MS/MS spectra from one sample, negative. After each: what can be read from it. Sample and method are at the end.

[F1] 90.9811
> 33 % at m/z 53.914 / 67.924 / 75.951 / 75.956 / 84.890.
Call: Reads as inorganic or metal-containing ion. The spectrum may be mixed. RT 6.9 min. Collision energy 53.

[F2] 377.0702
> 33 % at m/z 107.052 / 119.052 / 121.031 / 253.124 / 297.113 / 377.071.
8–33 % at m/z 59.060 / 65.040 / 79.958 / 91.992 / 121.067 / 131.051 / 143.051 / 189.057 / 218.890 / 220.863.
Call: Likely formula C18H18O7S ([M-H]-, ion C18H17O7S-). RT 7.0 min. Collision energy 53.

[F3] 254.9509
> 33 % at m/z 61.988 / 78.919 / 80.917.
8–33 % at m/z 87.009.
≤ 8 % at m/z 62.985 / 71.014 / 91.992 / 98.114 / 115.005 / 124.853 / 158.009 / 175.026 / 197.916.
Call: Losses from the precursor: C6H8O6 to 78.919. No formula scored well. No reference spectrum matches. The spectrum may be mixed. RT 7.2 min. Collision energy 53.

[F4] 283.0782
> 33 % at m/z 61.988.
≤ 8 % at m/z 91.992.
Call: Ranked ion formulas (unconfirmed): C8H15N2O9- (score 0.67, explains 55%). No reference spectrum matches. RT 7.5 min. Collision energy 53.

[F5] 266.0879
> 33 % at m/z 59.014 [C2H3O2-].
8–33 % at m/z 60.898 / 91.991 / 182.954 / 192.779 / 227.776.
Call: The ion is C9H16NO8-. This scan alone may not settle the call. RT 7.5 min. Collision energy 53.

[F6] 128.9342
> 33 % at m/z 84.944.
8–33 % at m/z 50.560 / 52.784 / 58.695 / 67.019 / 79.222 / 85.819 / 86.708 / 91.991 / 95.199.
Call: Reads as inorganic or metal-containing ion. This scan alone may not settle the call. The spectrum may be mixed. RT 7.5 min. Collision energy 53.

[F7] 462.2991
> 33 % at m/z 78.960 [O3P-].
8–33 % at m/z 462.300 [C23H45NO6P- precursor].
≤ 8 % at m/z 62.964 / 91.992.
Call: Probably LPE O-18:2, C23H46NO6P, as [M-H]-. RT 7.7 min. Collision energy 53.

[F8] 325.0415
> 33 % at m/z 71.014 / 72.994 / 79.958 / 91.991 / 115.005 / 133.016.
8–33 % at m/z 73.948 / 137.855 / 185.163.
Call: Small ions: 72.994 C2HO3-, 71.014 C3H3O2-. No formula scored well. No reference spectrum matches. RT 7.7 min. Collision energy 53.

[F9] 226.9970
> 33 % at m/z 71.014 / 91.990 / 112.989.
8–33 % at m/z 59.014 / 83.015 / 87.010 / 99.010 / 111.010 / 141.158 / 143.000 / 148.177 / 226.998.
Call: Probably not a sample metabolite as such: magnesium adduct ion, MgC8H8O4Cl-. RT 7.7 min. Collision energy 53.

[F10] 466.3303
> 33 % at m/z 78.959 [O3P-].
≤ 8 % at m/z 140.013 / 466.333 [C23H49NO6P- precursor].
Call: A weak lead: LPE O-18:0, C23H50NO6P, [M-H]-. RT 7.9 min. Collision energy 53.

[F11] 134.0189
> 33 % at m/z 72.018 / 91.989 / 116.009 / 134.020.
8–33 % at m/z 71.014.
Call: Tentative composition C5HN4O-. What was isolated is the M+1 isotope of that ion. RT 8.0 min. Collision energy 53.

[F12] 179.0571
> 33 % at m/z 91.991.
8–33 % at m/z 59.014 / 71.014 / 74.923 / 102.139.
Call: Small ions: 71.014 C3H3O2-, 59.014 C2H3O2-. No formula scored well. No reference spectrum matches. RT 8.2 min. Collision energy 53.

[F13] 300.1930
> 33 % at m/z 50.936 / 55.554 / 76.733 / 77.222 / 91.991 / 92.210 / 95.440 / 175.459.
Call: The ion is C14H26N3O4-. This scan alone may not settle the call. Much of the strong signal is not assigned to this ion. RT 8.3 min. Collision energy 53.

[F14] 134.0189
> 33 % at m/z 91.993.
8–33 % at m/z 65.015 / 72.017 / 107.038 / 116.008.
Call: Tentative composition C5HN4O-. What was isolated is the M+1 isotope of that ion. RT 8.4 min. Collision energy 53.

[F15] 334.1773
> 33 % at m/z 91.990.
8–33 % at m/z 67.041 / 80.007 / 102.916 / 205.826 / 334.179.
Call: Ranked ion formulas (unconfirmed): C17H24N3O4- (score 0.16, explains 40%). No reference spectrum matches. RT 8.4 min. Collision energy 53.

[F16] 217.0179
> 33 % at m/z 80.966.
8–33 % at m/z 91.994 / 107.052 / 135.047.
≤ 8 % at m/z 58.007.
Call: Ranked ion formulas (unconfirmed): C8H9O5S- (score 0.34, explains 55%). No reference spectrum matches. RT 8.5 min. Collision energy 53.

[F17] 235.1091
> 33 % at m/z 88.041 [C3H6NO2-] / 235.110 [C12H15N2O3- precursor].
8–33 % at m/z 72.983 / 91.989 / 133.097 / 158.825 / 175.193.
Call: Tentative composition C12H15N2O3-. This scan alone may not settle the call. RT 8.6 min. Collision energy 53.
Possible structures for C12H16N2O3 [M-H]- (probability): 0.07 2-[(3,5-dimethylphenyl)carbamoylamino]propanoic acid, Cc1cc(C)cc(NC(=O)NC(C)C(=O)O)c1; 0.04 2-[(3,4-dimethylphenyl)carbamoylamino]propanoic acid, Cc1ccc(NC(=O)NC(C)C(=O)O)cc1C; 0.04 2-[(2,4-dimethylphenyl)carbamoylamino]propanoic acid, Cc1ccc(NC(=O)NC(C)C(=O)O)c(C)c1; 0.04 2-[(2,6-dimethylphenyl)carbamoylamino]propanoic acid, Cc1cccc(C)c1NC(=O)NC(C)C(=O)O; 0.81 something else

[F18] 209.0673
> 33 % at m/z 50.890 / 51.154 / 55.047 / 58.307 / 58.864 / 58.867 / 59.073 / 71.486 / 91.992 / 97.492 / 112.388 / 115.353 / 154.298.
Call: Tentative composition C7H13O7-. This scan alone may not settle the call. Much of the strong signal is not assigned to this ion. RT 8.6 min. Collision energy 53.

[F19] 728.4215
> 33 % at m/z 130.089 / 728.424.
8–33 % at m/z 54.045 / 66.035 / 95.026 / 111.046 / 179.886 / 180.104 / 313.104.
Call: Small ions: 111.046 C6H7O2-, 66.035 C4H4N-. No formula scored well. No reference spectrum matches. RT 8.7 min. Collision energy 53.

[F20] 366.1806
> 33 % at m/z 74.025 [C2H4NO2-] / 91.990 / 330.205.
8–33 % at m/z 59.086 [C4H11-] / 67.982 / 78.036 [C5H4N-] / 115.090 / 242.188 [C12H24N3O2-].
Call: Likely formula C15H29N3O5 ([M+Cl]-, ion C15H29ClN3O5-). RT 8.7 min. Collision energy 53.
Possible structures for C15H29N3O5 [M+Cl]- (probability): 0.11 Val-Leu-Thr, CC(C)CC(NC(=O)C(N)C(C)C)C(=O)NC(C(=O)O)C(C)O; 0.09 Val-Ile-Thr, CCC(C)C(NC(=O)C(N)C(C)C)C(=O)NC(C(=O)O)C(C)O; 0.80 something else

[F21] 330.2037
> 33 % at m/z 74.025 [C2H4NO2-] / 91.991 / 129.105 / 330.204 [C15H28N3O5- precursor].
8–33 % at m/z 92.056 / 105.011 / 129.893 / 211.146 [C11H19N2O2-] / 226.133 [C11H18N2O3-•] / 242.189 [C12H24N3O2- loss of C3H4O3] / 275.823 / 286.178 [C13H24N3O4- loss of C2H4O] / 294.779.
Call: Likely formula C15H29N3O5 ([M-H]-, ion C15H28N3O5-). This scan alone may not settle the call. RT 8.8 min. Collision energy 53.

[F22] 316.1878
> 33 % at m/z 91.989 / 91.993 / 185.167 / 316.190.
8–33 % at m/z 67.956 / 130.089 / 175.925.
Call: The ion is C14H26N3O5-. This scan alone may not settle the call. Much of the strong signal is not assigned to this ion. RT 8.8 min. Collision energy 53.

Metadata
Organism or sample type: Mus musculus
MS platform: Thermo Q Exactive Orbitrap
This injection: treatment: intracerebroventricular leptin; dose: 3 µg per mouse; time: 4 h after injection; material: duodenum intestinal content; chromatography: HILIC; Merck SeQuant ZIC-HILIC (150 x 2.1 mm, 5 µm); sample source: Intestinal content
Project: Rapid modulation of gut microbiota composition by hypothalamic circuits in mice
